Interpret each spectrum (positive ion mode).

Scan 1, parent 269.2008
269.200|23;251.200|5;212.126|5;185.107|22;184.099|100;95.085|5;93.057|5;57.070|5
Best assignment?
[M+H]+ of C18H24N2, probably 6PPD, CC(C)CC(C)Nc1ccc(Nc2ccccc2)cc1. It comes off at 308 s.
Peaks:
- m/z 269.200 C18H25N2+ precursor
- m/z 185.107 C12H13N2+ (loss of C6H12)
- m/z 184.099 C12H12N2+•
- m/z 95.085 C7H11+ (loss of C11H14N2)
- m/z 57.070 C4H9+ from *CC(C)C
Ranked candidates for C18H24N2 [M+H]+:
- 6PPD, CC(C)CC(C)Nc1ccc(Nc2ccccc2)cc1, p=0.84
- other, p=0.16

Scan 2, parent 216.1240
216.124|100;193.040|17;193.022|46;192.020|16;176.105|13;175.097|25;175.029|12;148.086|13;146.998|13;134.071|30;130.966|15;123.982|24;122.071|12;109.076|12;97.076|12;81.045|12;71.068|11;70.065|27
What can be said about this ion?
Best ion formula, uncertain: C11H14N5+. A better scan would help confirm this. It comes off at 309 s.
Peaks:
- m/z 216.124 C11H14N5+ precursor
- m/z 176.105 C9H12N4+•
- m/z 175.097 C9H11N4+ (loss of C2H3N)
- m/z 148.086 C8H10N3+ (loss of C3H4N2)
- m/z 134.071 C7H8N3+ (loss of C4H6N2)
- m/z 122.071 C6H8N3+ (loss of C5H6N2)
- m/z 109.076 C6H9N2+ (loss of C5H5N3)
- m/z 97.076 C5H9N2+ (loss of C6H5N3)
- m/z 81.045 C4H5N2+ (loss of C7H9N3)
- m/z 70.065 C4H8N+ (loss of C7H6N4)

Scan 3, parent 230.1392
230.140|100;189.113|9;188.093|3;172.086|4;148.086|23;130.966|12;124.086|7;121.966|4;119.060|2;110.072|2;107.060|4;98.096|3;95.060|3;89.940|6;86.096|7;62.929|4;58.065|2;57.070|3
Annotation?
Best ion formula, uncertain: C12H16N5+. It comes off at 311 s.
Peaks:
- m/z 230.140 C12H16N5+ precursor
- m/z 189.113 C10H13N4+ (loss of C2H3N)
- m/z 188.093 C9H10N5+ (loss of C3H6)
- m/z 172.086 C10H10N3+ (loss of C2H6N2)
- m/z 148.086 C8H10N3+ (loss of C4H6N2)
- m/z 124.086 C6H10N3+ (loss of C6H6N2)
- m/z 119.060 C7H7N2+ (loss of C5H9N3)
- m/z 110.072 C5H8N3+ (loss of C7H8N2)
- m/z 107.060 C6H7N2+ (loss of C6H9N3)
- m/z 98.096 C6H12N+ (loss of C6H4N4)
- m/z 95.060 C5H7N2+ (loss of C7H9N3)
- m/z 86.096 C5H12N+ (loss of C7H4N4)
- m/z 58.065 C3H8N+ (loss of C9H8N4)
- m/z 57.070 C4H9+ (loss of C8H7N5)

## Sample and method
Sample origin: Mus musculus
Acquired on: Q Exactive
Method: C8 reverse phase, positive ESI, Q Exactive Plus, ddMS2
Stomach position: right
Health: uninfected
Material: stomach tissue
Time: 89 days
Title: Mice GIMap Stomach Positive
Repository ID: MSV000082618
